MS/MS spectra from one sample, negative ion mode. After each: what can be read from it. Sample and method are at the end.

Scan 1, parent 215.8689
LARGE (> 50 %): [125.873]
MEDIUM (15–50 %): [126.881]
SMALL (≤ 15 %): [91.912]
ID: Reads as inorganic or metal-containing ion. Confidence 0.80. tR 76 s. CE 35.

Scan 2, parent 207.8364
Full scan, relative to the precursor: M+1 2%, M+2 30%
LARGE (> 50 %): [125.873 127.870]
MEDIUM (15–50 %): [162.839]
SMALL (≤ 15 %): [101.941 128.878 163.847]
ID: Reads as inorganic or metal-containing ion. Confidence 0.80. tR 77 s. CE 35.

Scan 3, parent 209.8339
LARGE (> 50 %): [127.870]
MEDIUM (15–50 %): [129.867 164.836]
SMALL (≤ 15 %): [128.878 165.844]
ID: Reads as inorganic or metal-containing ion. Confidence 0.80. tR 76 s. CE 35.

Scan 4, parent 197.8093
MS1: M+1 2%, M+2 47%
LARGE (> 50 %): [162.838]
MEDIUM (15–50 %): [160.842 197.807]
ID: Reads as inorganic or metal-containing ion. Confidence 0.80. tR 76 s. CE 35.

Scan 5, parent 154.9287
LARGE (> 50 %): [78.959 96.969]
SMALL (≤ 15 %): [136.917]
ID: Reads as inorganic or metal-containing ion. Confidence 0.80. tR 78 s. CE 35.

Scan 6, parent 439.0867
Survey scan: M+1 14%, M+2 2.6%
LARGE (> 50 %): [96.969 [H2O4P-]]
MEDIUM (15–50 %): [78.959 [O3P-]]
SMALL (≤ 15 %): [171.946 273.977 396.035]
ID: Likely formula C12H25O15P ([M-H]-, ion C12H24O15P-). Confidence 0.85. tR 75 s. CE 35.
Ranked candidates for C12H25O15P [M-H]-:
- O=CC(O)C(O)C(O)C(O)C(O)C(O)C(O)C(O)C(O)C(O)COP(=O)(O)O (in silico), p=0.12
- other, p=0.88

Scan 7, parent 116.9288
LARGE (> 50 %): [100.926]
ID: Reads as inorganic or metal-containing ion. Confidence 0.80. tR 75 s. CE 35.

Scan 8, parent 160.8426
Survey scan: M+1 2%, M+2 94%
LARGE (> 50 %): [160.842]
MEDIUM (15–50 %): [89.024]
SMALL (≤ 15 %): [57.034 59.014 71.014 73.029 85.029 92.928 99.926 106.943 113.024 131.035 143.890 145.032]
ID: Unknown. tR 76 s. CE 35.

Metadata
Sample origin: Homo sapiens
MS platform: Thermo Orbitrap Fusion Lumos Tribrid
Preparation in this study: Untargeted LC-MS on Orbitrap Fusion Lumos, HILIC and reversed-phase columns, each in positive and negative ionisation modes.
Run details: material: pre-infusion CD19 CAR-T cells; clinical group: leukemia; method: reversed-phase negative mode; outcome: Short term responders; sample source: CAR-T cells
Data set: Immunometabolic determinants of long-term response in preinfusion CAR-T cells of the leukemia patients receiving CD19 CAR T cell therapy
